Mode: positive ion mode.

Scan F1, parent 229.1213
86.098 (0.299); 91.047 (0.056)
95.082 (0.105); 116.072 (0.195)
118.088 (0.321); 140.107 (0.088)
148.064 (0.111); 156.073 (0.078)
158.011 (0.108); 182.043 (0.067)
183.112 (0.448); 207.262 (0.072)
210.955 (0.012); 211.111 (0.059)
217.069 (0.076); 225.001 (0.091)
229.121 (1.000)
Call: Likely formula C10H16N2O4 ([M+H]+, ion C10H17N2O4+). Class: Carboxylic acids and derivatives. A better scan would help confirm this. Estimated probability 0.85. Observed at 86 s.
Assigned peaks: 86.098 C5H12N+; 116.072 C5H10NO2+; 140.107 C8H14NO+ (loss of C2H3NO3); 183.112 C9H15N2O2+ (loss of CH2O2); 229.121 C10H17N2O4+ (precursor)
Possible structures for C10H16N2O4 [M+H]+ (probability): Pyroglutamylvaline, CC(C)C(NC(=O)C1CCC(=O)N1)C(=O)O: 0.28; 3-(3,6-dioxo-5-propan-2-ylpiperazin-2-yl)propanoic acid, CC(C)C1NC(=O)C(CCC(=O)O)NC1=O: 0.10; other: 0.62

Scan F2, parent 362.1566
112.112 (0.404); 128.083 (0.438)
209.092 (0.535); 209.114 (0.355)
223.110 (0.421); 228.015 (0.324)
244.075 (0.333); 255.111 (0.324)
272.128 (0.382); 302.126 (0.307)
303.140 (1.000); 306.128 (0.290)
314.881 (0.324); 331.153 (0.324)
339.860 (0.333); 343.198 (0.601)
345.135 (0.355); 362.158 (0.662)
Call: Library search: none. No confident formula. Fragments with one fitting formula: 112.112 C7H14N+. Observed at 118 s.

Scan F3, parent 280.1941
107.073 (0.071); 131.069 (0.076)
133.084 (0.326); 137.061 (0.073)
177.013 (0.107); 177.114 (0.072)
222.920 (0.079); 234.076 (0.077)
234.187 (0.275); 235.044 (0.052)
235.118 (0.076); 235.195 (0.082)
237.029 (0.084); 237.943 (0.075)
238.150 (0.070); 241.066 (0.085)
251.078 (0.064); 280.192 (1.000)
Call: Tentative composition C16H26NO3+. This ion alone may not settle the call. Observed at 128 s.

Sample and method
Sample origin: Homo sapiens
Mass spectrometer: maXis
Preparation in this study: Skin swabbed with moist swab (50% ethanol), extracted in ethanol-water 1:1, internal standards sulfadimethoxine and sulfachloropyridazine; reverse phase C18, ESI positive, maXis QTOF.
Run details: clinical group: healthy; material: facial skin swab; method: C18 reverse phase, ESI positive, maXis; extract: ethanol-water 1:1
Title: Shiseido skin samples
